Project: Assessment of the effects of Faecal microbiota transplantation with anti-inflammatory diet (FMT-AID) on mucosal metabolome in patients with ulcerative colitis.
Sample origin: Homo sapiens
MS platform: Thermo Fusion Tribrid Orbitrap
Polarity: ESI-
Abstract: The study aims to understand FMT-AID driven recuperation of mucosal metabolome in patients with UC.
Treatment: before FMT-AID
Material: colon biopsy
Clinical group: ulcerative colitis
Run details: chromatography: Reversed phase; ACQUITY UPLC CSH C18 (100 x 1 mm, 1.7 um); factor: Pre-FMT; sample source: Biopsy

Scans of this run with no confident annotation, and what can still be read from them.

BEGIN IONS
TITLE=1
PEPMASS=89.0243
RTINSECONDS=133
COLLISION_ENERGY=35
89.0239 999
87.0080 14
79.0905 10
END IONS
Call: Ion formula C3H5O3-; adduct and structure open. This scan alone may not settle the call.

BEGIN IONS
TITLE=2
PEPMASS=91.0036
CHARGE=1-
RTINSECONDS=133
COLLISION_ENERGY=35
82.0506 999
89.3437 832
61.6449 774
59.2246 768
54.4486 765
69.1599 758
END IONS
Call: Best ion formula, uncertain: C2H3O4-. This scan alone may not settle the call. Much of the strong signal is not assigned to this ion.

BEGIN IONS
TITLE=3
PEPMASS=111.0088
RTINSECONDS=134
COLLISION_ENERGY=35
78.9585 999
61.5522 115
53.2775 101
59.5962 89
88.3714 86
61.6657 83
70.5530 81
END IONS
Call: Ion formula C5H3O3-; adduct and structure open. This scan alone may not settle the call. Much of the strong signal is not assigned to this ion. The spectrum may be mixed.

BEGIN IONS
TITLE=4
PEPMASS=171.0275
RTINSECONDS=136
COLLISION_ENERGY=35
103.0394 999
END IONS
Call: Ion C5H8NaO5-, likely [M-H+HCOONa]- of C4H8O3; structure open. Another ion of the same compound would help confirm this. (p = 0.84)

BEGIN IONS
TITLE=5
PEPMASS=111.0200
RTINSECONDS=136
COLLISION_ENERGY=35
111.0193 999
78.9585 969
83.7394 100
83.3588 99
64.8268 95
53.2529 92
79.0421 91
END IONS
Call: Best ion formula, uncertain: C4H3N2O2-. This scan alone may not settle the call. Much of the strong signal is not assigned to this ion.

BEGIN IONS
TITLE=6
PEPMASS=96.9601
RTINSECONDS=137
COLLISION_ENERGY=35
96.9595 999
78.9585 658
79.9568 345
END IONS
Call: Ion formula HO4S-; adduct and structure open. Possibly formed in the source.

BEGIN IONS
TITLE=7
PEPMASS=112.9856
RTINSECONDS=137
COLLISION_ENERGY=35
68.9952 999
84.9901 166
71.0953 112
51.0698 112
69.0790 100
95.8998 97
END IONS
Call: Mass differences fit CO to 84.9901, CO2 to 68.9952. Ion C2F3O2-, likely [M-H]- of C2HF3O2; structure open. This scan alone may not settle the call. (p = 0.92).
Structure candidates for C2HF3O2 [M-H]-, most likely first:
  Trifluoroacetic acid, O=C(O)C(F)(F)F, p=0.42
  2,2-difluoro-2-hydroxyacetyl fluoride, O=C(F)C(O)(F)F, p=0.25
  difluoromethyl carbonofluoridate, O=C(F)OC(F)F, p=0.03
  other, p=0.30

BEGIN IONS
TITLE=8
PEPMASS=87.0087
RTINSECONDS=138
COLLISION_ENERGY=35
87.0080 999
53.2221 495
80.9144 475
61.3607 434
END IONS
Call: Best ion formula, uncertain: C3H3O3-. This scan alone may not settle the call. Much of the strong signal is not assigned to this ion.

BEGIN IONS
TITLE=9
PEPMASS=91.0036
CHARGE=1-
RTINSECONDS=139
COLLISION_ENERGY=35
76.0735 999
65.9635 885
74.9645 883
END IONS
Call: Best ion formula, uncertain: C2H3O4-. This scan alone may not settle the call. Much of the strong signal is not assigned to this ion.

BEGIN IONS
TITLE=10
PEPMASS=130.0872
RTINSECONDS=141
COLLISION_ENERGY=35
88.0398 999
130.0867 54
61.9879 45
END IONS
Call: Mass differences fit C3H6 to 88.0398. Ion C6H12NO2-, likely [M-H]- of C6H13NO2; structure open. This scan alone may not settle the call. (p = 0.70) The spectrum may be mixed.

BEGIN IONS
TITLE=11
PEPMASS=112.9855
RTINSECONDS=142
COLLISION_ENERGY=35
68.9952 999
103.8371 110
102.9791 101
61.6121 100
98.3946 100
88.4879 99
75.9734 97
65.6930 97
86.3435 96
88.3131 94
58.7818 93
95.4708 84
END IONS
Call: Mass differences fit CO2 to 68.9952. Tentatively Trifluoroacetic acid, O=C(O)C(F)(F)F (C2HF3O2, [M-H]-). Likely class: Carboxylic acids and derivatives. (p = 0.60).
Structure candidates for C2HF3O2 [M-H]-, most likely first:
  Trifluoroacetic acid, O=C(O)C(F)(F)F, p=0.60
  2,2-difluoro-2-hydroxyacetyl fluoride, O=C(F)C(O)(F)F, p=0.10
  3,3,4-trifluorodioxetane, FC1OOC1(F)F, p=0.05
  other, p=0.25

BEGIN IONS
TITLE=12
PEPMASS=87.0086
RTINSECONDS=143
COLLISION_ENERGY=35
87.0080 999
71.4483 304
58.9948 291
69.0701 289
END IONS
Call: Best ion formula, uncertain: C3H3O3-. This scan alone may not settle the call.

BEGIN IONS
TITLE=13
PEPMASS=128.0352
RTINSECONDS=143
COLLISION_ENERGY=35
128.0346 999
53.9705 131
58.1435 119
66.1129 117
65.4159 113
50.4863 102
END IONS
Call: Ion formula C5H6NO3-; adduct and structure open. This scan alone may not settle the call.

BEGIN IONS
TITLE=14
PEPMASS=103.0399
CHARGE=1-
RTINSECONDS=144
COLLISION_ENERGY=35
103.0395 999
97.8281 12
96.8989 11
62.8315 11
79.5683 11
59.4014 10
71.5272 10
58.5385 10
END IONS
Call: Ion formula C4H7O3-; adduct and structure open. This scan alone may not settle the call.

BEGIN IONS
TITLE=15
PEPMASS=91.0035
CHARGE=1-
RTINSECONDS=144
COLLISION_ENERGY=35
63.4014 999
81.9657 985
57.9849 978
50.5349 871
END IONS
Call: Best ion formula, uncertain: C2H3O4-. This scan alone may not settle the call. Much of the strong signal is not assigned to this ion.

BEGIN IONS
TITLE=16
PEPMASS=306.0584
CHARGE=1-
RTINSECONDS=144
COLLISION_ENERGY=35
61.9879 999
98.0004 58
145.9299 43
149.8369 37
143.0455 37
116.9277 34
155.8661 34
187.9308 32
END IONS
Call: Tentative formulas, best first: C9H12N3O9- (score 0.57, explains 44%). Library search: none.

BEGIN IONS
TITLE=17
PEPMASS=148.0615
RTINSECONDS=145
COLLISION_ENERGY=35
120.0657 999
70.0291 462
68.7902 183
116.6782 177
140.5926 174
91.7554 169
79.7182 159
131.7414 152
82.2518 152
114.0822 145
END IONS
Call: Mass differences fit CO to 120.0657. Best ion formula, uncertain: C5H10NO4-. (p = 0.90)

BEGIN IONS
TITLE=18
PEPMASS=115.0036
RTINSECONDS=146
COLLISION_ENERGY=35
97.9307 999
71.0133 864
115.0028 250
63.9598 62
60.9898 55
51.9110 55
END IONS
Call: Mass differences fit CO2 to 71.0133. Ion C4H3O4-, likely [M-H]- of C4H4O4; structure open.

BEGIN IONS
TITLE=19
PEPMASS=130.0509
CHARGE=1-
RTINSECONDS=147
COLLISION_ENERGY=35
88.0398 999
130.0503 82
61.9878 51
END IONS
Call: Mass differences fit C2H2O to 88.0398. Likely N-acetylalanine, CC(=O)NC(C)C(=O)O (C5H9NO3, [M-H]-). Likely class: Carboxylic acids and derivatives. (p = 0.78).
Structure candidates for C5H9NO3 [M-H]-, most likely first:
  N-acetylalanine, CC(=O)NC(C)C(=O)O, p=0.78
  other, p=0.22

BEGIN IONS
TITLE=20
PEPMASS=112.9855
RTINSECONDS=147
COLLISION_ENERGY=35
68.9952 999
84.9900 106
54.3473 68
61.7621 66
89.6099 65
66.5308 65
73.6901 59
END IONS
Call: Mass differences fit CO to 84.9900, CO2 to 68.9952. Likely Trifluoroacetic acid, O=C(O)C(F)(F)F (C2HF3O2, [M-H]-). (p = 0.81).
Structure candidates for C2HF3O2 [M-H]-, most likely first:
  Trifluoroacetic acid, O=C(O)C(F)(F)F, p=0.81
  other, p=0.19

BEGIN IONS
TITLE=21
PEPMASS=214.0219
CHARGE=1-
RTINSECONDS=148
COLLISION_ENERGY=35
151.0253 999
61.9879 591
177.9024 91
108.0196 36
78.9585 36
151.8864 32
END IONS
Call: Best ion formula, uncertain: C5H4N5O5-.

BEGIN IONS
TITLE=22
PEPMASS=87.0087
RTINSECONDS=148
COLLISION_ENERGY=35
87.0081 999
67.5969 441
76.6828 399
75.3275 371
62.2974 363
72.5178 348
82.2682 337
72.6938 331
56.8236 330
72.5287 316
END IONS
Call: Best ion formula, uncertain: C3H3O3-. This scan alone may not settle the call. Much of the strong signal is not assigned to this ion.
